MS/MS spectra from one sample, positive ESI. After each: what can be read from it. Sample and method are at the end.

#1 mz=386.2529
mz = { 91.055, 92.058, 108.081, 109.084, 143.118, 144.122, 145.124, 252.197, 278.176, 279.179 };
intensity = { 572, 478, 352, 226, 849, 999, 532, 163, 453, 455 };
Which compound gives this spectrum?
Small ions: 143.118 C7H15N2O+, 108.081 C7H10N+, 91.055 C7H7+. Often a marker: 91.055 (benzyl or tropylium); isomers are possible. No formula scored well. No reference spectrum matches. Eluted at 5.7 min.

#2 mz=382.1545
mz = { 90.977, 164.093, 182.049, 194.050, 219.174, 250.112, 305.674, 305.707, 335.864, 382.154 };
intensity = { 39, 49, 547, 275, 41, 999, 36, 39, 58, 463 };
label = ["", "C7H10N5+", "C6H8N5S+", "C7H8N5S+", "", "C11H16N5S+ from *n1cnc2c(NCC=C(C)C)nc(SC)nc21", "", "", "", "C16H24N5O4S+ (precursor)"]
Which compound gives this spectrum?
Likely CSc1nc(NCC=C(C)C)c2ncn(C3OC(CO)C(O)C3O)c2n1 (C16H23N5O4S, [M+H]+). Likely class: Purine nucleosides. Estimated probability 0.76. Eluted at 5.3 min.
Structure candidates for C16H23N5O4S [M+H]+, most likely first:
  CSc1nc(NCC=C(C)C)c2ncn(C3OC(CO)C(O)C3O)c2n1: 0.76
  not listed: 0.24

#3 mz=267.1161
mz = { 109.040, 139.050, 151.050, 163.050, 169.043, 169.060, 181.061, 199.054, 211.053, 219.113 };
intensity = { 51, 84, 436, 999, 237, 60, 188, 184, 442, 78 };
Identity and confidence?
Neutral losses: C4H8 to 211.053, C5H8 to 199.054. Ranked ion formulas (unconfirmed): C13H19N2O2S+ (score 0.88, explains 79%). Top candidate: [M+H]+ of C13H18N2O2S. If C13H19N2O2S+: assigned ions: 219.113 C12H15N2O2+, 211.053 C9H11N2O2S+, 199.054 C8H11N2O2S+, 169.043 C7H9N2OS+, 163.050 C8H7N2O2+, 151.050 C7H7N2O2+, 139.050 C6H7N2O2+, 109.040 C5H5N2O+. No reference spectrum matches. Eluted at 5.2 min.

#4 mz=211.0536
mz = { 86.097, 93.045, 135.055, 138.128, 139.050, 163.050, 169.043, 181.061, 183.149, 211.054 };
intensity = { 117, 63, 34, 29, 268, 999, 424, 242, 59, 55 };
label = ["", "C5H5N2+", "", "", "C6H7N2O2+", "C8H7N2O2+", "C7H9N2OS+", "", "", "C9H11N2O2S+ (precursor)"]
What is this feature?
Ion formula probably C9H11N2O2S+. Estimated probability 0.76. Eluted at 5.2 min.

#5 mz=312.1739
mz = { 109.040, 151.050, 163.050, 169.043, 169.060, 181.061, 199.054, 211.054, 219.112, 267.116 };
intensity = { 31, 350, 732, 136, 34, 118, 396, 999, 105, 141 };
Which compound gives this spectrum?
Neutral losses: C2H7N to 267.116. Ranked ion formulas (unconfirmed): C15H26N3O2S+ (score 0.55, explains 76%). Top candidate: [M+H]+ of C15H25N3O2S. If C15H26N3O2S+: fragments: 267.116 C13H19N2O2S+, 219.112 C12H15N2O2+, 211.054 C9H11N2O2S+, 199.054 C8H11N2O2S+, 169.043 C7H9N2OS+, 163.050 C8H7N2O2+, 151.050 C7H7N2O2+. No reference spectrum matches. Eluted at 5.2 min.

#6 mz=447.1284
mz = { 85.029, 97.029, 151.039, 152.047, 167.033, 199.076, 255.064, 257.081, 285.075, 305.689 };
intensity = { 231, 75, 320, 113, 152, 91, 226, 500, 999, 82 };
label = ["C4H5O2+", "C5H5O2+", "C8H7O3+", "C8H8O3+•", "C8H7O4+", "C13H11O2+", "C15H11O4+", "C15H13O4+", "C16H13O5+", ""]
Which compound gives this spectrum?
Likely trifolirhizin, OCC1OC(Oc2ccc3c(c2)OCC2c4cc5c(cc4OC32)OCO5)C(O)C(O)C1O or a close isomer (C22H22O10, [M+H]+). Likely class: Isoflavonoids. Estimated probability 0.89. Eluted at 5.1 min.
Structure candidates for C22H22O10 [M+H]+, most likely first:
  trifolirhizin, OCC1OC(Oc2ccc3c(c2)OCC2c4cc5c(cc4OC32)OCO5)C(O)C(O)C1O: 0.89
  not listed: 0.11

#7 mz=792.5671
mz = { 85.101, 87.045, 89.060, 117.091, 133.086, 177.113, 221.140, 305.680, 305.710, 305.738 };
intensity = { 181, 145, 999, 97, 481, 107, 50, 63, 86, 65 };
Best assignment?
Small ions: 133.086 C6H13O3+, 117.091 C6H13O2+, 89.060 C4H9O2+, 85.101 C6H13+. Often a marker: 133.086 (polyethylene glycol unit), 89.060 (polyethylene glycol unit); isomers are possible. No formula scored well. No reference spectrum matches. Eluted at 6.6 min.

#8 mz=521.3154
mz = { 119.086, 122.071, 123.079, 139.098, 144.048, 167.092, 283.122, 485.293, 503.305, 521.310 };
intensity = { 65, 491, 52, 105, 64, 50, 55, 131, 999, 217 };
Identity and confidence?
Neutral losses: H2O to 503.305, 2 H2O to 485.293. Small ions: 167.092 C7H11N4O+, 139.098 C6H11N4+, 122.071 C6H8N3+, 119.086 C9H11+. Ranked ion formulas (unconfirmed): C27H45N4O4S+ (score 0.46, explains 91%). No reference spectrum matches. Eluted at 3.9 min.

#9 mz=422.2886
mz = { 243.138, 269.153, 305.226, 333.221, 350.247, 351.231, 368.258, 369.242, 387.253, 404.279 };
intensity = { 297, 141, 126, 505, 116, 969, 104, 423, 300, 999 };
label = ["", "", "C23H29+", "C24H29O+", "", "C24H31O2+", "C24H34NO2+", "C24H33O3+", "C24H35O4+", "C24H38NO4+"]
Best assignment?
C24H40NO5+; most likely C24H39NO5 as [M+H]+. No structure assigned. This scan alone may not settle the call. Estimated probability 0.80. Eluted at 4.3 min.

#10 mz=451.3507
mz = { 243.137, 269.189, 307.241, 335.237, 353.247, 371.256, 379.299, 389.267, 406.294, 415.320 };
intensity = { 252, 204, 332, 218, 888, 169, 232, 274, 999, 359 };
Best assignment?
C26H47N2O4+; most likely C26H43NO4 as [M+NH4]+. No structure assigned. Eluted at 5.2 min.

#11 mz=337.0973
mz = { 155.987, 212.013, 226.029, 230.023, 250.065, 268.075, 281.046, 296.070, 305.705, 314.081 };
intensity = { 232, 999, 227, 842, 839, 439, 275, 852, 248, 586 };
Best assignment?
Likely iron adduct ion: FeC15H23NO4+. Estimated probability 0.84. Eluted at 5.4 min.

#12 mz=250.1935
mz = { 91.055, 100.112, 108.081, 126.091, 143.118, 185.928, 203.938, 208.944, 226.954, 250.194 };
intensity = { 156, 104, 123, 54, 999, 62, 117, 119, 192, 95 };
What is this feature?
Small ions: 108.081 C7H10N+, 100.112 C6H14N+, 91.055 C7H7+. Often a marker: 91.055 (benzyl or tropylium); isomers are possible. No formula scored well. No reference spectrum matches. Eluted at 5.7 min.

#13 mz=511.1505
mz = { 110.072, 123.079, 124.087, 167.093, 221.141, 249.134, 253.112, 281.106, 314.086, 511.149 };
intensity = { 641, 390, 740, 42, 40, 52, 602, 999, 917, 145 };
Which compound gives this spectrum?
Small ions: 124.087 C6H10N3+, 110.072 C5H8N3+. Often a marker: 110.072 (histidine immonium); isomers are possible. No formula scored well. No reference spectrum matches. Eluted at 4.4 min.

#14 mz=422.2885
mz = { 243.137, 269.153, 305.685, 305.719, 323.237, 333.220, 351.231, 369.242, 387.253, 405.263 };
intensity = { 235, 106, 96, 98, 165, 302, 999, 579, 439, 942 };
label = ["", "", "", "", "C23H31O+", "C24H29O+", "C24H31O2+", "C24H33O3+", "C24H35O4+", "C24H37O5+"]
Annotation?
Tentatively 3a-7,12-diketo-cholanic-acid, CC(CCC(=O)O)C1CCC2C3C(=O)CC4CC(O)CCC4(C)C3CC(=O)C12C or a related isomer (C24H36O5, [M+NH4]+). Likely class: Steroids and steroid derivatives. Estimated probability 0.66. Eluted at 5.2 min.
Structure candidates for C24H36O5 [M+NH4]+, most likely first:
  3a-7,12-diketo-cholanic-acid, CC(CCC(=O)O)C1CCC2C3C(=O)CC4CC(O)CCC4(C)C3CC(=O)C12C: 0.44
  not listed: 0.56

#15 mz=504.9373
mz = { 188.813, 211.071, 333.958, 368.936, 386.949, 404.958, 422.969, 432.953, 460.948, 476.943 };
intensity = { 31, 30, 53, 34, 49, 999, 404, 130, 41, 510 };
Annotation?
Likely inorganic or metal-containing ion. Estimated probability 0.65. Eluted at 4.2 min.

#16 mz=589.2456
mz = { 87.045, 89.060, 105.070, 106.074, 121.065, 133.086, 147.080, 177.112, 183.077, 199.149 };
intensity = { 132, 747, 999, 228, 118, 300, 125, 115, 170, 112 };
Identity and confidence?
Small ions: 133.086 C6H13O3+, 121.065 C8H9O+, 105.070 C8H9+, 89.060 C4H9O2+, 87.045 C4H7O2+. Often a marker: 133.086 (polyethylene glycol unit), 89.060 (polyethylene glycol unit); isomers are possible. No formula scored well. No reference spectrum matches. Eluted at 6.6 min.

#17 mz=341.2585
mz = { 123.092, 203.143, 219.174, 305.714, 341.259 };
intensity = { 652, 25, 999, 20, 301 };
label = ["C7H11N2+", "", "C15H23O+", "", "C22H33N2O+ (precursor)"]
Best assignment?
C22H33N2O+; most likely C22H32N2O as [M+H]+. No structure assigned. Likely class: Benzene and substituted derivatives. Estimated probability 0.86. Eluted at 5.1 min.

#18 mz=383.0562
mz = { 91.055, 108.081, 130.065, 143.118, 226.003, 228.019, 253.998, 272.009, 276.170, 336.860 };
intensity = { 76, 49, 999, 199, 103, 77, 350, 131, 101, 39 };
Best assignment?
Small ions: 143.118 C7H15N2O+, 130.065 C9H8N+, 91.055 C7H7+. Often a marker: 130.065 (indole methylene); isomers are possible. No formula scored well. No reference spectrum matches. Eluted at 4.0 min.

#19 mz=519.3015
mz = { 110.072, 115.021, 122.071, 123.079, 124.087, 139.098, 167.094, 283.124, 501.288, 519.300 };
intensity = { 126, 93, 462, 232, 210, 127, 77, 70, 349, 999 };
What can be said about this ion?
Small ions: 139.098 C6H11N4+, 124.087 C6H10N3+, 122.071 C6H8N3+, 110.072 C5H8N3+. Often a marker: 110.072 (histidine immonium); isomers are possible. No formula scored well. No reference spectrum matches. Eluted at 3.8 min.

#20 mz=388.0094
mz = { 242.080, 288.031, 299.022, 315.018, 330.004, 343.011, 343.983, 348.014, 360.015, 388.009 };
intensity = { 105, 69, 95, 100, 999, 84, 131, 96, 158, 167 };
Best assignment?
Neutral losses: CO to 360.015. Ranked ion formulas (unconfirmed): C12H15KNO9S+ (score 0.26, explains 84%). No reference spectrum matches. Eluted at 4.1 min.

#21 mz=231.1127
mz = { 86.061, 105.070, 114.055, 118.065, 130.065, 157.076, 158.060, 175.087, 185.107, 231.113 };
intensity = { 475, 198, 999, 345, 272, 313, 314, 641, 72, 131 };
label = ["C4H8NO+ from *CNC(=O)CC", "C8H9+", "C5H8NO2+ from *C(=O)CNC(=O)CC", "C8H8N+ from *c1c[nH]c2ccccc12", "C9H8N+ indolylmethyl (quinolinium)", "C10H9N2+", "C10H8NO+ from *CC(=O)c1c[nH]c2ccccc12", "C10H11N2O+ from *NCC(=O)c1c[nH]c2ccccc12", "C12H13N2+", "C13H15N2O2+ (precursor)"]
Which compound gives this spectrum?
Likely N-[2-(1H-indol-3-yl)-2-oxoethyl]propanamide, CCC(=O)NCC(=O)c1c[nH]c2ccccc12 (C13H14N2O2, [M+H]+). Likely class: Indoles and derivatives. Estimated probability 0.76. Eluted at 4.2 min.
Structure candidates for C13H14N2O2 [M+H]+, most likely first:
  N-[2-(1H-indol-3-yl)-2-oxoethyl]propanamide, CCC(=O)NCC(=O)c1c[nH]c2ccccc12: 0.76
  not listed: 0.24

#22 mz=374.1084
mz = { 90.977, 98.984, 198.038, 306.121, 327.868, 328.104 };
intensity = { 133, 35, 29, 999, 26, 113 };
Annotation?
Neutral losses: CH2O2 to 328.104. Ranked ion formulas (unconfirmed): C12H22N3NaO7P+ (score 0.13, explains 67%). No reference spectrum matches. Eluted at 4.0 min.

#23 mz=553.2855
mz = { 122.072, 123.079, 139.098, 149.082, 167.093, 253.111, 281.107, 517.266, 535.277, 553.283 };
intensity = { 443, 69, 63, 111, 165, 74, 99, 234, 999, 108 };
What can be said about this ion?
Small ions: 167.093 C7H11N4O+, 149.082 C7H9N4+, 139.098 C6H11N4+, 122.072 C6H8N3+. Ranked ion formulas (unconfirmed): C26H41N4O9+ (score 0.10, explains 82%). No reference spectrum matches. Eluted at 4.5 min.

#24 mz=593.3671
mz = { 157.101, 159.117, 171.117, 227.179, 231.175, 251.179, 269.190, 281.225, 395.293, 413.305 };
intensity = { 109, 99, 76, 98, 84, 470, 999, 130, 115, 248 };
label = ["C12H13+", "C12H15+", "C13H15+", "C17H23+", "C16H23O+", "C19H23+", "C19H25O+", "C21H29+", "", "C27H41O3+"]
Identity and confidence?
Ion formula probably C33H53O9+. Likely class: Steroids and steroid derivatives. Estimated probability 0.77. Eluted at 6.2 min.

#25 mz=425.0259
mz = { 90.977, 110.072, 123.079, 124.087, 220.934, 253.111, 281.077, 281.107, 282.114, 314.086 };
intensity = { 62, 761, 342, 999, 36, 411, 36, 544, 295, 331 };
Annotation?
Small ions: 124.087 C6H10N3+, 110.072 C5H8N3+. Often a marker: 110.072 (histidine immonium); isomers are possible. No formula scored well. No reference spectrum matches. Eluted at 3.9 min.

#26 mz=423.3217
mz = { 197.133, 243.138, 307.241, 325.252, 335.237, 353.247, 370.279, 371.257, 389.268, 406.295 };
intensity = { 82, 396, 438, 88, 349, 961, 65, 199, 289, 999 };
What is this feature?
Tentatively CC(CCC(N)=O)C1CCC2C3C(O)CC4CC(O)CCC4(C)C3CC(=O)C12C (C24H39NO4, [M+NH4]+). Much of the strong signal is not assigned to this ion. Eluted at 5.2 min.

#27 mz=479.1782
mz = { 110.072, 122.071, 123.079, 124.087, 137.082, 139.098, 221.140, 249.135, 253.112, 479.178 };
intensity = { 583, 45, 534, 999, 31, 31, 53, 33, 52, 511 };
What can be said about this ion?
Small ions: 124.087 C6H10N3+, 110.072 C5H8N3+. Often a marker: 110.072 (histidine immonium); isomers are possible. Ranked ion formulas (unconfirmed): C22H31N4O4S2+ (score 0.16, explains 92%). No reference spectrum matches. Eluted at 4.1 min.

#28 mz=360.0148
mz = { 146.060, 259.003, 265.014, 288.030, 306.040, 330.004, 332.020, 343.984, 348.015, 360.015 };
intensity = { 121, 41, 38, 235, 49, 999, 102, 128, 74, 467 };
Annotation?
Neutral losses: CO to 332.020, CH2O to 330.004. Ranked ion formulas (unconfirmed): C11H15KNO8S+ (score 0.10, explains 84%). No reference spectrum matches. Eluted at 4.1 min.

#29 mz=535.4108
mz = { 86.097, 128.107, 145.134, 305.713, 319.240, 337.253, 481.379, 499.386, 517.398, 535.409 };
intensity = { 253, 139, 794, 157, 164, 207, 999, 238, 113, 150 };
label = ["C5H12N+", "C7H14NO+", "C7H17N2O+", "", "", "", "C31H49N2O2+", "", "", "C31H55N2O5+ (precursor)"]
Best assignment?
C31H55N2O5+; most likely C31H54N2O5 as [M+H]+. No structure assigned. Likely class: Steroids and steroid derivatives. Estimated probability 0.84. Eluted at 5.6 min.
Structure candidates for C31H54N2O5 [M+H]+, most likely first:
  N-acetyl-cadaverine-CA, CC(=O)NCCCCCNC(=O)CCC(C)C1CCC2C3C(O)CC4CC(O)CCC4(C)C3CC(O)C12C (in silico): 0.10
  not listed: 0.90

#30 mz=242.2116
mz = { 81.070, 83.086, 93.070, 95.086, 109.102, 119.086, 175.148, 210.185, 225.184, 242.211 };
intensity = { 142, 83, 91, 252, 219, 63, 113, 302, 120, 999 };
label = ["C6H9+", "C6H11+", "C7H9+", "C7H11+", "C8H13+", "C9H11+", "C13H19+", "C13H24NO+", "C14H25O2+", "C14H28NO2+ (precursor)"]
What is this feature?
Tentatively methyl (Z)-13-aminotridec-8-enoate, COC(=O)CCCCCCC=CCCCCN or a related isomer (C14H27NO2, [M+H]+). Estimated probability 0.54. Eluted at 6.2 min.
Structure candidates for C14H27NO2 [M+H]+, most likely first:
  methyl (Z)-13-aminotridec-8-enoate, COC(=O)CCCCCCC=CCCCCN: 0.54
  not listed: 0.46

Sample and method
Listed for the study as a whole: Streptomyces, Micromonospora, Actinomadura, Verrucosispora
MS platform: Q Exactive
This injection: extract: ethyl acetate; material: bacterial culture crude extract; medium: medium A1; method: Q Exactive, C18, positive mode; time: 7 days; strain: PTE-077
Dataset: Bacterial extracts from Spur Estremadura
